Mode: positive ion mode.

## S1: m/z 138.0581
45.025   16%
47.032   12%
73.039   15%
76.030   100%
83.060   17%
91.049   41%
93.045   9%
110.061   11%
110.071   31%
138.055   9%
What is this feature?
No annotation. RT = 11.8 min CE 50.

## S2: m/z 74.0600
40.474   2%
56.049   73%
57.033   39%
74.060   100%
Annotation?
C3H8NO+; most likely C3H7NO as [M+H]+. No structure assigned. The spectrum may be mixed. RT = 11.8 min CE 50.
Candidates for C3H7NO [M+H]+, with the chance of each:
- Aminoacetone, CC(=O)CN: 0.39
- Propanamide, CCC(N)=O: 0.09
- 2-aminoprop-2-en-1-ol, C=C(N)CO: 0.03
- none of these: 0.49
Peak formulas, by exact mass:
- 56.049 C3H6N+ loss of H2O
- 57.033 C3H5O+ loss of NH3
- 74.060 C3H8NO+ (precursor)

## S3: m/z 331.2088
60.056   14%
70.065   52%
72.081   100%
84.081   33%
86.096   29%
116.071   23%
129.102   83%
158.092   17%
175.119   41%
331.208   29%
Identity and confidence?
[M+H]+ of C13H26N6O4; a weak lead is glycylvalylarginine, CC(C)C(NC(=O)CN)C(=O)NC(CCCN=C(N)N)C(=O)O or something close to it. Class: Polypeptides. RT = 11.8 min CE 50.
Candidates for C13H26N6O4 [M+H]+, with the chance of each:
- glycylvalylarginine, CC(C)C(NC(=O)CN)C(=O)NC(CCCN=C(N)N)C(=O)O: 0.52
- none of these: 0.48
Peak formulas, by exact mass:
- 70.065 C4H8N+
- 72.081 C4H10N+
- 84.081 C5H10N+
- 86.096 C5H12N+
- 116.071 C5H10NO2+
- 129.102 C6H13N2O+
- 158.092 C6H12N3O2+
- 175.119 C6H15N4O2+
- 331.208 C13H27N6O4+ (precursor)

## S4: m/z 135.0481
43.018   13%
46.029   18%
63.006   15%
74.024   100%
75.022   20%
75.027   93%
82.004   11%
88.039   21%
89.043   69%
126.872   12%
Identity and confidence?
The ion is C4H8NO4+. What was isolated is the M+1 isotope of that ion. RT = 11.9 min CE 50.

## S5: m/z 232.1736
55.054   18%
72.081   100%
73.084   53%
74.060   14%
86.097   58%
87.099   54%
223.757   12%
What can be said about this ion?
C11H23N2O3+; most likely C11H22N2O3 as [M+H]+. No structure assigned. Class: Carboxylic acids and derivatives. What was isolated is the M+1 isotope of that ion. RT = 11.8 min CE 50.

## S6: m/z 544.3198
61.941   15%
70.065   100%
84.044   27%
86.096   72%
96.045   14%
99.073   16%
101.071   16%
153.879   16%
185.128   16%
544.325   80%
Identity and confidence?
Small ions: 101.071 C4H9N2O+, 86.096 C5H12N+, 84.044 C4H6NO+, 70.065 C4H8N+. Commonly read as 86.096 (leucine or isoleucine immonium), 84.044 (glutamate or glutamine fragment), 70.065 (proline immonium), though other structures fit. RT = 11.8 min CE 50.

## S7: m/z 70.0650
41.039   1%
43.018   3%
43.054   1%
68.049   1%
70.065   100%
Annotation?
The ion is C4H8N+. Possibly formed in the source. RT = 11.8 min CE 50.

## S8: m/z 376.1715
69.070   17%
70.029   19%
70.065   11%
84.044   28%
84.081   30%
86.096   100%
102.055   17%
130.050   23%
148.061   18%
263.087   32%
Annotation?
C15H26N3O8+; most likely C15H25N3O8 as [M+H]+. No structure assigned. RT = 11.7 min CE 50.
Candidates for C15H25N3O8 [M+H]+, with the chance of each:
- Leu-Asp-Glu, CC(C)CC(N)C(=O)NC(CC(=O)O)C(=O)NC(CCC(=O)O)C(=O)O: 0.13
- Ile-Asp-Glu, CCC(C)C(N)C(=O)NC(CC(=O)O)C(=O)NC(CCC(=O)O)C(=O)O: 0.08
- none of these: 0.79
Peak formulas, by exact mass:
- 69.070 C5H9+
- 70.029 C3H4NO+
- 70.065 C4H8N+
- 84.044 C4H6NO+
- 84.081 C5H10N+
- 86.096 C5H12N+
- 102.055 C4H8NO2+
- 130.050 C5H8NO3+
- 148.061 C5H10NO4+
- 263.087 C9H15N2O7+

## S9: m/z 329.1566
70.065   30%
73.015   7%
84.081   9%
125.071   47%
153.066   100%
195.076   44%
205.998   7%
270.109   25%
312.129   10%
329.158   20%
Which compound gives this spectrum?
C12H21N6O5+; most likely C12H20N6O5 as [M+H]+. No structure assigned. RT = 11.8 min CE 50.
Candidates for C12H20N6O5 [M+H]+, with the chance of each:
- NC(N)=NCCCC1NC(=O)C(CC(=O)NCC(=O)O)NC1=O (in silico): 0.14
- none of these: 0.86
Peak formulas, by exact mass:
- 70.065 C4H8N+
- 84.081 C5H10N+
- 125.071 C6H9N2O+
- 153.066 C7H9N2O2+
- 195.076 C9H11N2O3+
- 270.109 C11H16N3O5+ loss of CH5N3
- 329.158 C12H21N6O5+ (precursor)

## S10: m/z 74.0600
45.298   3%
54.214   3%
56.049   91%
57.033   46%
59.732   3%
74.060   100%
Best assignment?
C3H8NO+; most likely C3H7NO as [M+H]+. No structure assigned. RT = 11.9 min CE 50.
Candidates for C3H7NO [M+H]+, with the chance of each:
- Aminoacetone, CC(=O)CN: 0.39
- Propanamide, CCC(N)=O: 0.09
- 2-aminoprop-2-en-1-ol, C=C(N)CO: 0.03
- none of these: 0.49
Peak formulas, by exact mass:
- 56.049 C3H6N+ loss of H2O
- 57.033 C3H5O+ loss of NH3
- 74.060 C3H8NO+ (precursor)

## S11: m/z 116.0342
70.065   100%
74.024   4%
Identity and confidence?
The ion is C4H6NO3+. Another ion of the same compound would help confirm this. Some main peaks are unassigned, so the spectrum may be mixed. The spectrum may be mixed. RT = 11.8 min CE 50.

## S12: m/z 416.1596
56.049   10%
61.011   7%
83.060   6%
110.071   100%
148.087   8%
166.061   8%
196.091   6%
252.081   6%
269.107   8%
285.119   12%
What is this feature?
[M+H]+ of C16H25N5O6S; a weak lead is CSCCC(N)C(=O)NC(Cc1cnc[nH]1)C(=O)NC(CCC(=O)O)C(=O)O or something close to it. Class: Polypeptides. RT = 11.8 min CE 50.
Candidates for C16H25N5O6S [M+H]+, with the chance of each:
- CSCCC(N)C(=O)NC(Cc1cnc[nH]1)C(=O)NC(CCC(=O)O)C(=O)O: 0.63
- none of these: 0.37
Peak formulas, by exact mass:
- 56.049 C3H6N+
- 61.011 C2H5S+
- 83.060 C4H7N2+
- 110.071 C5H8N3+
- 148.087 C8H10N3+
- 166.061 C7H8N3O2+
- 196.091 C9H14N3S+
- 269.107 C11H17N4O2S+
- 285.119 C11H17N4O5+

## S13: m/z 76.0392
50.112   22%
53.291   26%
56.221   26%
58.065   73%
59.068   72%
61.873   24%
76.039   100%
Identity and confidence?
Best ion formula, uncertain: C2H6NO2+. Some main peaks are unassigned, so the spectrum may be mixed. RT = 11.8 min CE 50.

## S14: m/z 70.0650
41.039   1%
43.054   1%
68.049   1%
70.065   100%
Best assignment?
The ion is C4H8N+. Possibly formed in the source. RT = 11.7 min CE 50.
Peak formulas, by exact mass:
- 41.039 C3H5+ loss of CH3N
- 43.054 C3H7+ loss of HCN
- 70.065 C4H8N+ (precursor)

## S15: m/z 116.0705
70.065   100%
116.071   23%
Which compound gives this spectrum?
Likely Proline, O=C(O)C1CCCN1 (C5H9NO2, [M+H]+). Class: Carboxylic acids and derivatives. A better scan would help confirm this. RT = 11.7 min CE 50.
Candidates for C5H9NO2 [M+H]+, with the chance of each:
- Proline, O=C(O)C1CCCN1: 0.73
- none of these: 0.27
Peak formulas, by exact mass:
- 70.065 C4H8N+ pyrrolinium (proline/pyrrolidine immonium)
- 116.071 C5H10NO2+ (precursor)

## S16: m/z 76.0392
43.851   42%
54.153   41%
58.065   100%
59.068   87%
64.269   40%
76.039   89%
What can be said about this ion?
Best ion formula, uncertain: C2H6NO2+. Some main peaks are unassigned, so the spectrum may be mixed. RT = 11.9 min CE 50.

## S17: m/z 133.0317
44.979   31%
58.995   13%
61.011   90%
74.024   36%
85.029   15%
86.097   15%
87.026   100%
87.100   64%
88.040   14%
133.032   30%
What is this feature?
Neutral losses: CH2O2 to 87.026. Small ions: 85.029 C4H5O2+. The spectrum may be mixed. RT = 11.8 min CE 50.

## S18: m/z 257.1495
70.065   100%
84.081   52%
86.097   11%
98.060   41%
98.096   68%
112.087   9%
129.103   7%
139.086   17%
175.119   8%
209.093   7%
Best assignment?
C12H21N2O4+; most likely C12H20N2O4 as [M+H]+. No structure assigned. Class: Carboxylic acids and derivatives. The spectrum may be mixed. RT = 11.7 min CE 50.
Candidates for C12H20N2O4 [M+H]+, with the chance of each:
- CCC(C)C(NC(=O)C1CCCN1C=O)C(=O)O (in silico): 0.08
- CC(C)CC(NC(=O)C1CCCN1C=O)C(=O)O (in silico): 0.07
- none of these: 0.85
Peak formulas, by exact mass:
- 70.065 C4H8N+
- 84.081 C5H10N+
- 86.097 C5H12N+
- 98.060 C5H8NO+
- 98.096 C6H12N+
- 129.103 C6H13N2O+
- 139.086 C7H11N2O+
- 209.093 C10H13N2O3+ loss of C2H8O

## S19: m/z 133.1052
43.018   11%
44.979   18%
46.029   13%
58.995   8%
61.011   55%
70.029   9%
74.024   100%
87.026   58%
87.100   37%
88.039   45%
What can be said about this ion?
C6H14NO2+; most likely C6H13NO2 as [M+H]+. No structure assigned. What was isolated is the M+1 isotope of that ion. RT = 11.8 min CE 50.

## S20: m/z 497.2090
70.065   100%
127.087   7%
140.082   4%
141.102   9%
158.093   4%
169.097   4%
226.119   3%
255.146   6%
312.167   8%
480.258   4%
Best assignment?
Small ions: 141.102 C7H13N2O+, 127.087 C6H11N2O+, 70.065 C4H8N+. Commonly read as 70.065 (proline immonium), though other structures fit. The spectrum may be mixed. RT = 11.7 min CE 50.

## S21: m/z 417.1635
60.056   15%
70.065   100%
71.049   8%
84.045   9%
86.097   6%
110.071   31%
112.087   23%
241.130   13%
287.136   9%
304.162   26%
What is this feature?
[M+H]+ of C16H25N5O6S; a weak lead is CSCCC(N)C(=O)NC(Cc1cnc[nH]1)C(=O)NC(CCC(=O)O)C(=O)O or something close to it. Class: Polypeptides. What was isolated is the M+1 isotope of that ion. The spectrum may be mixed. RT = 11.8 min CE 50.

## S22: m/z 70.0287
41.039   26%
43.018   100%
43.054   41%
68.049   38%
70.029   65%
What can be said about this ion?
The ion is C3H4NO+. The spectrum may be mixed. RT = 11.8 min CE 50.

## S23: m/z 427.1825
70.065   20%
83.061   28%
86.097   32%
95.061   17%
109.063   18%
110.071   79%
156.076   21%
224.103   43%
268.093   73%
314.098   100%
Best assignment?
Neutral losses: C8H13NO5 to 224.103. Small ions: 110.071 C5H8N3+, 95.061 C5H7N2+, 86.097 C5H12N+, 83.061 C4H7N2+, 70.065 C4H8N+. Commonly read as 110.071 (histidine immonium), 86.097 (leucine or isoleucine immonium), 70.065 (proline immonium), though other structures fit. Tentative formulas, best first: C18H27N4O8+ (score 0.28, explains 87%). RT = 11.8 min CE 50.

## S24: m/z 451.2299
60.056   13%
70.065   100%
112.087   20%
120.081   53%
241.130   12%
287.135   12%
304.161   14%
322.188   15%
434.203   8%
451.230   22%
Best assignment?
[M+H]+ of C20H30N6O6; a weak lead is Arg-Phe-Glu, NC(N)=NCCCC(N)C(=O)NC(Cc1ccccc1)C(=O)NC(CCC(=O)O)C(=O)O or something close to it. RT = 11.8 min CE 50.
Peak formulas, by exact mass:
- 70.065 C4H8N+
- 112.087 C5H10N3+
- 120.081 C8H10N+
- 241.130 C10H17N4O3+
- 287.135 C11H19N4O5+
- 304.161 C11H22N5O5+
- 322.188 C15H24N5O3+
- 434.203 C20H28N5O6+ loss of NH3
- 451.230 C20H31N6O6+ (precursor)

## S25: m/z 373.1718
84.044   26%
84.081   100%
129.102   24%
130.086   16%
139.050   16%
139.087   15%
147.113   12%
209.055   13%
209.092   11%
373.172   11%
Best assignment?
[M+H-H2O]+ of C15H26N4O8; a weak lead is Glu-Asp-Lys, NCCCCC(NC(=O)C(CC(=O)O)NC(=O)C(N)CCC(=O)O)C(=O)O or something close to it. RT = 11.8 min CE 50.
Candidates, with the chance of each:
- Glu-Asp-Lys, NCCCCC(NC(=O)C(CC(=O)O)NC(=O)C(N)CCC(=O)O)C(=O)O as [M+H-H2O]+: 0.22
- PyroGlu-Asp-Lys, NCCCCC(NC(=O)C(CC(=O)O)NC(=O)C1CCC(=O)N1)C(=O)O as [M+H]+: 0.20
- none of these: 0.58
Peak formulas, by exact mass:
- 84.044 C4H6NO+
- 84.081 C5H10N+
- 129.102 C6H13N2O+
- 130.086 C6H12NO2+
- 139.050 C6H7N2O2+
- 139.087 C7H11N2O+
- 147.113 C6H15N2O2+
- 209.055 C9H9N2O4+
- 209.092 C10H13N2O3+
- 373.172 C15H25N4O7+ (precursor)

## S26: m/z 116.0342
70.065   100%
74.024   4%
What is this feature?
The ion is C4H6NO3+. Another ion of the same compound would help confirm this. Some main peaks are unassigned, so the spectrum may be mixed. The spectrum may be mixed. RT = 11.8 min CE 50.

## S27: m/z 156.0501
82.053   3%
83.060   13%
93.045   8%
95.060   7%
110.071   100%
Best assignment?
Unassigned. The spectrum may be mixed. RT = 11.9 min CE 50.

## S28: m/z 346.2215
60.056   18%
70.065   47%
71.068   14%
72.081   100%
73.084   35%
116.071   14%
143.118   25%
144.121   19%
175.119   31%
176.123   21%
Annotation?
Small ions: 143.118 C7H15N2O+, 116.071 C5H10NO2+, 72.081 C4H10N+, 70.065 C4H8N+. Commonly read as 70.065 (proline immonium), though other structures fit. The spectrum may be mixed. RT = 11.8 min CE 50.

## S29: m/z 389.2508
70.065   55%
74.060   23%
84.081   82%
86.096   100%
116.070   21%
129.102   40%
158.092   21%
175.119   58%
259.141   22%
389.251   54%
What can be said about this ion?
[M+H]+ of C16H32N6O5; a weak lead is Ile-Thr-Arg, CCC(C)C(N)C(=O)NC(C(=O)NC(CCCN=C(N)N)C(=O)O)C(C)O or something close to it. Class: Polypeptides. RT = 11.8 min CE 50.
Candidates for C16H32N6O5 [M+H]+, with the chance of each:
- Ile-Thr-Arg, CCC(C)C(N)C(=O)NC(C(=O)NC(CCCN=C(N)N)C(=O)O)C(C)O: 0.33
- leucylthreonylarginine, CC(C)CC(N)C(=O)NC(C(=O)NC(CCCN=C(N)N)C(=O)O)C(C)O: 0.03
- none of these: 0.64
Peak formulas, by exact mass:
- 70.065 C4H8N+
- 74.060 C3H8NO+
- 84.081 C5H10N+
- 86.096 C5H12N+
- 116.070 C5H10NO2+
- 129.102 C6H13N2O+
- 158.092 C6H12N3O2+
- 175.119 C6H15N4O2+
- 259.141 C10H19N4O4+
- 389.251 C16H33N6O5+ (precursor)

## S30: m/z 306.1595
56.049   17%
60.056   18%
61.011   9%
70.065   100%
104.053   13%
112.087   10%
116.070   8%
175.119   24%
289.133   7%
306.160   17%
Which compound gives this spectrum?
[M+H]+ of C11H23N5O3S; a weak lead is methionylarginine, CSCCC(N)C(=O)NC(CCCNC(=N)N)C(=O)O or something close to it. Class: Carboxylic acids and derivatives. RT = 11.8 min CE 50.
Candidates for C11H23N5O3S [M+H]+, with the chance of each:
- methionylarginine, CSCCC(N)C(=O)NC(CCCNC(=N)N)C(=O)O: 0.20
- Arginylmethionine, CSCCC(NC(=O)C(N)CCCNC(=N)N)C(=O)O: 0.10
- none of these: 0.70
Peak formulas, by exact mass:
- 56.049 C3H6N+
- 61.011 C2H5S+
- 70.065 C4H8N+
- 104.053 C4H10NS+
- 112.087 C5H10N3+
- 116.070 C5H10NO2+
- 175.119 C6H15N4O2+
- 289.133 C11H21N4O3S+ loss of NH3
- 306.160 C11H24N5O3S+ (precursor)

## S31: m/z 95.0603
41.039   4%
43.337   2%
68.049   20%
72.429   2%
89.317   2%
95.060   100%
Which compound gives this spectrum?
C5H7N2+; most likely C5H6N2 as [M+H]+. No structure assigned. A better scan would help confirm this. RT = 11.9 min CE 50.
Candidates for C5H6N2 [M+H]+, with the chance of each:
- 1-Vinylimidazole, C=Cn1ccnc1: 0.19
- 3-Pyridinamine, Nc1cccnc1: 0.04
- none of these: 0.77
Peak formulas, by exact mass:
- 41.039 C3H5+ loss of C2H2N2
- 68.049 C4H6N+ loss of HCN
- 95.060 C5H7N2+ (precursor)

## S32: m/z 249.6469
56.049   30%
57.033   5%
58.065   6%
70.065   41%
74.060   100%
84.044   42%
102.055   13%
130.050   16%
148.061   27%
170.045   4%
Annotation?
Unknown. The spectrum may be mixed. RT = 11.8 min CE 50.

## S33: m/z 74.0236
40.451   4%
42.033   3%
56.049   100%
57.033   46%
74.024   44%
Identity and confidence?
The ion is C2H4NO2+. Possibly formed in the source. RT = 11.9 min CE 50.

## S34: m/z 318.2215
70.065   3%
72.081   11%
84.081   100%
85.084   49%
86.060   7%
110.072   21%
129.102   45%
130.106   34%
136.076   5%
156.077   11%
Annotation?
C14H29N4O4+; most likely C14H28N4O4 as [M+H]+. No structure assigned. What was isolated is the M+1 isotope of that ion. RT = 11.7 min CE 50.

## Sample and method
Sample origin: Escherichia coli
Acquired on: Thermo Orbitrap Exploris 240
Strain: clinical isolate
Material: culture supernatant
Dose: 4x MIC
Time: 2 h
Title: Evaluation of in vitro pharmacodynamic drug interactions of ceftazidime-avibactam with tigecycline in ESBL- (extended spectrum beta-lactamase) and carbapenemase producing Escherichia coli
